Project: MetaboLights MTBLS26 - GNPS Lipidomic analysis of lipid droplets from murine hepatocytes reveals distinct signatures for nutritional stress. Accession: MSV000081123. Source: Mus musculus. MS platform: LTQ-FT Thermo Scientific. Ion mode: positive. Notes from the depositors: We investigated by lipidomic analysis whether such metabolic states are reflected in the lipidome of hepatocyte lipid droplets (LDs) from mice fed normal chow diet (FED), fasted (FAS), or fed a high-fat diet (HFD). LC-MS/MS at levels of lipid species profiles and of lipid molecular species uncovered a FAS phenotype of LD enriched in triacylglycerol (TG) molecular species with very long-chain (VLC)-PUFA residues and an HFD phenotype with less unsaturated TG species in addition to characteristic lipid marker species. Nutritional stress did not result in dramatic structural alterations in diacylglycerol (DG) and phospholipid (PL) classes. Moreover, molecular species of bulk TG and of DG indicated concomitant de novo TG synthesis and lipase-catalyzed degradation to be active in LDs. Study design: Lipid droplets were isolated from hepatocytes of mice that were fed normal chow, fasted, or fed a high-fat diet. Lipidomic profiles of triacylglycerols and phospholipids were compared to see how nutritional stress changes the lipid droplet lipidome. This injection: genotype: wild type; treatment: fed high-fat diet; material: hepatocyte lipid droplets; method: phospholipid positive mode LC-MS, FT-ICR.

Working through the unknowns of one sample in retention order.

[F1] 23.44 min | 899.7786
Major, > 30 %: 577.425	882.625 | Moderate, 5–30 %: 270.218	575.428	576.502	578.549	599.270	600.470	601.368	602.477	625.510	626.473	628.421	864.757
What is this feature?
Tentative composition C56H103N2O6+. Another ion of the same compound would help confirm this. (p = 0.60).
Fragment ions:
  575.428 C35H59O6+
  576.502 C36H66NO4+
  577.425 C33H57N2O6+
  578.549 C37H72NO3+
  602.477 C37H64NO5+
  625.510 C36H69N2O6+

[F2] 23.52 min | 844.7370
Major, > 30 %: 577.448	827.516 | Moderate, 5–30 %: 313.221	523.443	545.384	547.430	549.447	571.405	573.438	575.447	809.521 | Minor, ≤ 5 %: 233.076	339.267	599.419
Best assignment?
Tentative composition C51H99NNaO6+. Another ion of the same compound would help confirm this. (p = 0.84).
Fragment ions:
  547.430 C32H60NaO5+
  577.448 C33H62NaO6+

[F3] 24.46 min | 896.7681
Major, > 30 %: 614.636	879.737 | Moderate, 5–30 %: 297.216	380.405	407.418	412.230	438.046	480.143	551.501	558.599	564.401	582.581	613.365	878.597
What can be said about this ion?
Tentative composition C57H102NO6+.
Fragment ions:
  551.501 C35H67O4+
  558.599 C39H76N+
  582.581 C37H76NO3+
  879.737 C57H99O6+

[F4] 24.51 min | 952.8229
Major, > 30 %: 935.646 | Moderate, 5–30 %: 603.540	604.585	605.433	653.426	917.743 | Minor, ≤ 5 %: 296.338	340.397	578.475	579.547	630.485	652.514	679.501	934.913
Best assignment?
Tentative composition C61H110NO6+. A better scan would help confirm this. Some main peaks are unassigned, so the spectrum may be mixed.

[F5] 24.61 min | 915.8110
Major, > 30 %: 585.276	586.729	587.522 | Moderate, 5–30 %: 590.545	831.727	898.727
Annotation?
Tentative composition C57H107N2O6+. Another ion of the same compound would help confirm this.

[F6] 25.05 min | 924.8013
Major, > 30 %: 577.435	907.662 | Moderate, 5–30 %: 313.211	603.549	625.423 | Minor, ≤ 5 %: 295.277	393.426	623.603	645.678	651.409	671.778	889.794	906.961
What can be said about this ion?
Tentative composition C59H106NO6+. (p = 0.74).
Fragment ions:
  603.549 C43H71O+

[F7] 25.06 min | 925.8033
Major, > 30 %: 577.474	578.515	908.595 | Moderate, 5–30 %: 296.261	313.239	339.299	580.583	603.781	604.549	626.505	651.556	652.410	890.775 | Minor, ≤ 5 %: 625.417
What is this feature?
Tentative composition C59H106NO6+. The selected precursor is its M+1 isotope peak. (p = 0.73)

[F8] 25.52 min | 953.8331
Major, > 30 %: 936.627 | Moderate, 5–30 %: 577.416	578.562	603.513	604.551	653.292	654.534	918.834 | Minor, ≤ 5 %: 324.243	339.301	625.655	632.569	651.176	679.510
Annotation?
Tentative composition C61H110NO6+. The selected precursor is its M+1 isotope peak.
